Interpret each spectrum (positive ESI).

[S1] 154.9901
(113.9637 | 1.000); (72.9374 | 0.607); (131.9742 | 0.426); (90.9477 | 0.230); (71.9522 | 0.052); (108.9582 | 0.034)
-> Reads as inorganic or metal-containing ion. Confidence 0.80. tR 5.4 min.

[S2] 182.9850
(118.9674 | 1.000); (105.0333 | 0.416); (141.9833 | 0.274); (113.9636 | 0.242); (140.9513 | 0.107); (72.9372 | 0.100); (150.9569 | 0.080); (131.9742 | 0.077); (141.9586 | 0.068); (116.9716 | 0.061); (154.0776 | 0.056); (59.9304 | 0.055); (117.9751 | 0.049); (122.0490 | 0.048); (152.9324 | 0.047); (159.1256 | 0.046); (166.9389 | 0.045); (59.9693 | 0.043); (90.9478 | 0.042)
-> Reads as inorganic or metal-containing ion. Confidence 0.80. tR 5.3 min.

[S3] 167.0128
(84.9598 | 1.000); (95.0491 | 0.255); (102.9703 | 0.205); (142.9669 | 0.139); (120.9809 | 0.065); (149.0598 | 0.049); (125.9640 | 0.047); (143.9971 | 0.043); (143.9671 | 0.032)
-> Reads as inorganic or metal-containing ion. Confidence 0.80. tR 5.5 min.

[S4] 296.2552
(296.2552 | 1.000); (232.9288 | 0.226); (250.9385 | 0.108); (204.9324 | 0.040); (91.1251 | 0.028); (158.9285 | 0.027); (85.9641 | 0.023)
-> Reads as inorganic or metal-containing ion. Confidence 0.80. tR 5.0 min.

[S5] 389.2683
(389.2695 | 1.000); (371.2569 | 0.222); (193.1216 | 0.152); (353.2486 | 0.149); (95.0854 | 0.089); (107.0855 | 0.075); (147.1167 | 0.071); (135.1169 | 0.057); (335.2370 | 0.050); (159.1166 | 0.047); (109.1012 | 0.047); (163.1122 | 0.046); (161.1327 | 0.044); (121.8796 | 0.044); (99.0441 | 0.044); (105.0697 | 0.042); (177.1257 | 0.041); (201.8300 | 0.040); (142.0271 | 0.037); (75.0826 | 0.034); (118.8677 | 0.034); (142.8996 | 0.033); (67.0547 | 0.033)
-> Tentatively 3,6-Diketocholanic acid, CC(CCC(=O)O)C1CCC2C3CC(=O)C4CC(=O)CCC4(C)C3CCC12C or a related isomer (C24H36O4, [M+H]+). Class: Steroids and steroid derivatives. Confidence 0.57. tR 5.0 min.
Annotated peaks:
  67.0547 C5H7+
  95.0854 C7H11+
  99.0441 C5H7O2+
  105.0697 C8H9+
  107.0855 C8H11+
  109.1012 C8H13+
  135.1169 C10H15+
  147.1167 C11H15+
  159.1166 C12H15+
  161.1327 C12H17+
  163.1122 C11H15O+
  193.1216 C12H17O2+ (C12H20O2 lost)
  335.2370 C24H31O+ (3 H2O lost)
  353.2486 C24H33O2+ (2 H2O lost)
  371.2569 C24H35O3+ (H2O lost)
  389.2695 precursor
Possible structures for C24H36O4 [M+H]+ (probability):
  3beta-Hydroxy-11-oxo-5beta-chol-8-en-24-oic Acid, CC(CCC(=O)O)C1CCC2C3=C(C(=O)CC21C)C1(C)CCC(O)CC1CC3 (0.24)
  3beta-Hydroxy-7-oxochol-5-en-24-oic Acid, CC(CCC(=O)O)C1CCC2C3C(=O)C=C4CC(O)CCC4(C)C3CCC12C (0.10)
  3,6-Diketocholanic acid, CC(CCC(=O)O)C1CCC2C3CC(=O)C4CC(=O)CCC4(C)C3CCC12C (0.06)
  CC(CCC(=O)O)C1CCC2C3CCC4CC(=O)C(=O)CC4(C)C3CCC12C (0.04)
  9(11),(5beta)-Cholenic acid-3alpha-ol-12-one, CC(CCC(=O)O)C1CCC2C3CCC4CC(O)CCC4(C)C3=CC(=O)C12C (0.03)
  something else (0.53)

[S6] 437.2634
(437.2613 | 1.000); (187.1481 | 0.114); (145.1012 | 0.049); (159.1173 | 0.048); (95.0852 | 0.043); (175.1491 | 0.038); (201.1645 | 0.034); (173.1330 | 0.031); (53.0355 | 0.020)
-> By mass alone: 173.1330 C13H17+, 159.1173 C12H15+, 145.1012 C11H13+, 95.0852 C7H11+. No confident formula. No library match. tR 5.4 min.

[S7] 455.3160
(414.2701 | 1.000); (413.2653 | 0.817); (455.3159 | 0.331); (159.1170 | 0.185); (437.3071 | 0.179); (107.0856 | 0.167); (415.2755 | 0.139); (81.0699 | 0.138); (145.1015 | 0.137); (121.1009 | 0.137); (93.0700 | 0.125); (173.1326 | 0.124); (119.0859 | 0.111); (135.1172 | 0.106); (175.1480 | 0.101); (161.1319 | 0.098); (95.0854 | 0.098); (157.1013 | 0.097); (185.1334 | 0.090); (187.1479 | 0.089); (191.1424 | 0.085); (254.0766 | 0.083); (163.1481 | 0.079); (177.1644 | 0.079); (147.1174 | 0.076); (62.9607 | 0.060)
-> The ion is C29H43O4+. This scan alone may not settle the call. tR 5.4 min.

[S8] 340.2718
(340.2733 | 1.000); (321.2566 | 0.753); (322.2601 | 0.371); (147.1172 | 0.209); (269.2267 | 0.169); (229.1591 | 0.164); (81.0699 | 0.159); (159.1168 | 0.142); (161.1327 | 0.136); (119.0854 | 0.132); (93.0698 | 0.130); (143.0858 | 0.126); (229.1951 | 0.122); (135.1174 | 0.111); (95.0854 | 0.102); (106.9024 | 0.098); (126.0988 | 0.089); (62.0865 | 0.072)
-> Best ion formula, uncertain: C24H35O+. What was isolated is the M+1 isotope of that ion. Confidence 0.78. tR 5.4 min.

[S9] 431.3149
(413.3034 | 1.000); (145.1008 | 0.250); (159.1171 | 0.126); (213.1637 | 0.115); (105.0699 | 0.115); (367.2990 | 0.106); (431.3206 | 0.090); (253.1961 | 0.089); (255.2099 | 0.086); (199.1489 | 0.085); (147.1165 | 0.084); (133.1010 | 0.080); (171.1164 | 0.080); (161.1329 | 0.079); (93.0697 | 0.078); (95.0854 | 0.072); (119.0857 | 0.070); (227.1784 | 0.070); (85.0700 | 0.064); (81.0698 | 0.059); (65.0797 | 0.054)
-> The ion is C27H43O4+. tR 5.2 min.

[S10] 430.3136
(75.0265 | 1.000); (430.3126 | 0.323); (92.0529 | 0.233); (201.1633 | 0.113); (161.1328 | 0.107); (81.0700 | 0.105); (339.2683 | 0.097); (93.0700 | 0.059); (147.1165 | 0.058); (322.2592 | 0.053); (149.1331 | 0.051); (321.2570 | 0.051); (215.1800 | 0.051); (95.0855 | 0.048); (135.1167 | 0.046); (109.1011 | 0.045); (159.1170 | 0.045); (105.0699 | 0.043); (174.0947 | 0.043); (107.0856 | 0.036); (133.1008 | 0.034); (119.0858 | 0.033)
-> Likely formula C27H47NO3S ([M+H-2H2O]+, ion C27H44NOS+). Confidence 0.81. tR 5.3 min.
Annotated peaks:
  75.0265 C3H7S+
  81.0700 C6H9+
  92.0529 C3H10NS+
  93.0700 C7H9+
  95.0855 C7H11+
  105.0699 C8H9+
  109.1011 C8H13+
  135.1167 C10H15+
  147.1165 C11H15+
  149.1331 C11H17+
  159.1170 C12H15+
  161.1328 C12H17+
  174.0947 C8H16NOS+
  201.1633 C15H21+
  215.1800 C16H23+
  321.2570 C24H33+ (C3H11NOS lost)
  339.2683 C24H35O+ (C3H9NS lost)
  430.3126 precursor
Possible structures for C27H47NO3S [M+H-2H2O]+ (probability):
  CSCCNC(=O)CCC(C)C1CCC2C3C(O)CC4CC(O)CCC4(C)C3CCC12C (0.24)
  CSCCNC(=O)CCC(C)C1CCC2C3CC(O)C4CC(O)CCC4(C)C3CCC12C (in silico) (0.11)
  CSCCNC(=O)CCC(C)C1CCC2C3CCC4CC(O)CCC4(C)C3CC(O)C12C (0.04)
  something else (0.61)

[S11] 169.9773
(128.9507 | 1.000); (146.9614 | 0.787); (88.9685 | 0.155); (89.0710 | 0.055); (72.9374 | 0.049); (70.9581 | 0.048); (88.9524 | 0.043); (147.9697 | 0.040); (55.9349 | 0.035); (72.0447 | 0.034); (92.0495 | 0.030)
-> Reads as inorganic or metal-containing ion. Confidence 0.80. tR 5.6 min.

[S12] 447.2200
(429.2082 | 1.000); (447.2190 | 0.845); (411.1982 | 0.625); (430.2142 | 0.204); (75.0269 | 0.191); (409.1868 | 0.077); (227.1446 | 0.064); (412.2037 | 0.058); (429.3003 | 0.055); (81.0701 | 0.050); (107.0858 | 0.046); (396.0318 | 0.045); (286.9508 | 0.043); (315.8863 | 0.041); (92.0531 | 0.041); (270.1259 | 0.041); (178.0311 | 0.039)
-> Precursor loses 2 H2O to 411.1982. Formula candidates: C25H35O5S+ 0.39. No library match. tR 5.1 min.

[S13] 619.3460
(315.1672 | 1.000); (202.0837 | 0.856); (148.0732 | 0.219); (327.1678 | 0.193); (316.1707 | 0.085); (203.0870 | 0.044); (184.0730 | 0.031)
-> [M+Na]+ of C33H48N4O6, probably Stercobilinogen, CCC1C(=O)NC(Cc2[nH]c(Cc3[nH]c(CC4NC(=O)C(C)C4CC)c(C)c3CCC(=O)O)c(CCC(=O)O)c2C)C1C. Confidence 0.77. tR 5.2 min.
Annotated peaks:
  148.0732 C7H11NNaO+
  202.0837 C10H13NNaO2+
  327.1678 C17H24N2NaO3+
Possible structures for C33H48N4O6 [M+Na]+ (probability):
  Stercobilinogen, CCC1C(=O)NC(Cc2[nH]c(Cc3[nH]c(CC4NC(=O)C(C)C4CC)c(C)c3CCC(=O)O)c(CCC(=O)O)c2C)C1C (0.77)
  something else (0.23)

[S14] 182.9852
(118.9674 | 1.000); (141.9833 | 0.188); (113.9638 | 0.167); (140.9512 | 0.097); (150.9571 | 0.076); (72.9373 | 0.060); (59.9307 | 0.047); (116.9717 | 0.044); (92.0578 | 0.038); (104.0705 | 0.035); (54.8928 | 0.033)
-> Reads as inorganic or metal-containing ion. Confidence 0.80. tR 5.7 min.

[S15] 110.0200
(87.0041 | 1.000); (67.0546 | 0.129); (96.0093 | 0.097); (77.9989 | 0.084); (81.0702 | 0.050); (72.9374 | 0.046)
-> Reads as magnesium adduct ion (MgC2H4N3O+). This scan alone may not settle the call. Confidence 0.90. tR 5.4 min.

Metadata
Source: Rattus
Instrument: Q Exactive
Study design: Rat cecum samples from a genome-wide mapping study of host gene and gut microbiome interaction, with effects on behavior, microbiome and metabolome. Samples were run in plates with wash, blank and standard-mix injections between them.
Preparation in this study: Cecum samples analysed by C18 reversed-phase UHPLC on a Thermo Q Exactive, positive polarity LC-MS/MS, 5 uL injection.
Material: cecum
Method: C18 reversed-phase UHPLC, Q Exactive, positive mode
Dataset: SEED - Rat Cecum
